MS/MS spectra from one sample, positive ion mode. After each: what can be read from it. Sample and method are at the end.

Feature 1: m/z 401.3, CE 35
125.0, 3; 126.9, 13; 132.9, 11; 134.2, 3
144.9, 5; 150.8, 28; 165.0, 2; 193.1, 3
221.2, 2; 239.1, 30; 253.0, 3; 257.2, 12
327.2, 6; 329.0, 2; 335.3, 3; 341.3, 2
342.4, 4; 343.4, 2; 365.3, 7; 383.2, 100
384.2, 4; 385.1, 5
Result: Best ion formula, uncertain: C22H41O6+. This spectrum alone may not be enough to confirm it. Retention time: 5634 s.

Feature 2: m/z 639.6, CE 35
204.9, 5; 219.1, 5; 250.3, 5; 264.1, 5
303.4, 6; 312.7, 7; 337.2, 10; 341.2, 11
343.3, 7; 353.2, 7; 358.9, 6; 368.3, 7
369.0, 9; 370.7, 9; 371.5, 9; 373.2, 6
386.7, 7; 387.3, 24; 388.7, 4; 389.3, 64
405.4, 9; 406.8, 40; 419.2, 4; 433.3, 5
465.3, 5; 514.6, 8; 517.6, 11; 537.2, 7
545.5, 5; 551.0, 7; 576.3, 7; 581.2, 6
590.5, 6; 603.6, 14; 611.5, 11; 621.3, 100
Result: Best ion formula, uncertain: C39H75O6+. This spectrum alone may not be enough to confirm it. Retention time: 5642 s.

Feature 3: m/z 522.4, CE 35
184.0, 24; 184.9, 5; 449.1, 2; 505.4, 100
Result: Best ion formula, uncertain: C26H53NO7P+. This spectrum alone may not be enough to confirm it. (p = 0.81). Retention time: 5620 s.

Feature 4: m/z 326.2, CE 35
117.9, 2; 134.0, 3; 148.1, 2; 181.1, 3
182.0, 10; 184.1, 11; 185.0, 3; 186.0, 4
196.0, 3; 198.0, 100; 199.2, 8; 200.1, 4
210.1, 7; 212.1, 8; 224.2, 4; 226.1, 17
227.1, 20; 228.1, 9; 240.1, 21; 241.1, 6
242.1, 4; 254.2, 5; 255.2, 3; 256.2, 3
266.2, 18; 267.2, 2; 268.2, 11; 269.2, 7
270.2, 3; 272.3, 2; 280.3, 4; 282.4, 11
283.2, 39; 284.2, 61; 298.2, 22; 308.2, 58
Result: Best ion formula, uncertain: C21H28NO2+. This spectrum alone may not be enough to confirm it. Retention time: 5705 s.

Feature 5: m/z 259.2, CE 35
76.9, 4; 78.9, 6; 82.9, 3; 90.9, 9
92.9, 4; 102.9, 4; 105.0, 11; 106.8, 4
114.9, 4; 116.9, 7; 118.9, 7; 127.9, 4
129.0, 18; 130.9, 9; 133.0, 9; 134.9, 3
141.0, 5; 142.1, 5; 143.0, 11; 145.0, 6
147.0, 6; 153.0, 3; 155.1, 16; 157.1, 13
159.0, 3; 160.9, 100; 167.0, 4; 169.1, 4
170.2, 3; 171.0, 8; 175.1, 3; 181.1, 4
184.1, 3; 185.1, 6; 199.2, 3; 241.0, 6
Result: Best ion formula, uncertain: C17H23O2+. This spectrum alone may not be enough to confirm it. Retention time: 5725 s.

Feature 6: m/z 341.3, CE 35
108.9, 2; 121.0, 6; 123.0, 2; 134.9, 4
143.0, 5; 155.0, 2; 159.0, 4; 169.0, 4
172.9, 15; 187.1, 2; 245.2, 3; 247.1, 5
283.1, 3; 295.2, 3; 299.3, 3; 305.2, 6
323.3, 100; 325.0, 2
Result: Best ion formula, uncertain: C23H33O2+. This spectrum alone may not be enough to confirm it. Retention time: 5682 s.

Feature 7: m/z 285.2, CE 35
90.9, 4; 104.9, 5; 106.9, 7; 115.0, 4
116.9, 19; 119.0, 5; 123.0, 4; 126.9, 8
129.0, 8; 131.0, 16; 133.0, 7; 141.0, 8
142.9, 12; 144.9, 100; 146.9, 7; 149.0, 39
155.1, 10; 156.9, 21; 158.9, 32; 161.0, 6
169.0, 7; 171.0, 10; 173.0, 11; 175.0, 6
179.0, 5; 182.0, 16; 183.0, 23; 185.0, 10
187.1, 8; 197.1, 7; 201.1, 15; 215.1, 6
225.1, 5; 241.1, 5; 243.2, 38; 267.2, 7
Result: Best ion formula, uncertain: C19H25O2+. This spectrum alone may not be enough to confirm it. Retention time: 5736 s.

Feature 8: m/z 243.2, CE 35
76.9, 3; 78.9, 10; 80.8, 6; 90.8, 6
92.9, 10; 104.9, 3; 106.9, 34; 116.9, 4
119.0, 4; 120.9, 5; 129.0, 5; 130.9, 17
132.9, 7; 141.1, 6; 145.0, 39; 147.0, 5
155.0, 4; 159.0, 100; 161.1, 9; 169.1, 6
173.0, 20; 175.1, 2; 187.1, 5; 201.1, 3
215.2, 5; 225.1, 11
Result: Best ion formula, uncertain: C17H23O+. This spectrum alone may not be enough to confirm it. Retention time: 5745 s.

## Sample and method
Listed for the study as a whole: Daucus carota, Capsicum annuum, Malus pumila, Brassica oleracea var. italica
Instrument: LTQ-FT (Thermo Fisher Scientific)
Run details: organism: Daucus carota; tissue: root; isolate: KDRI2022_SE62_KP003
Project: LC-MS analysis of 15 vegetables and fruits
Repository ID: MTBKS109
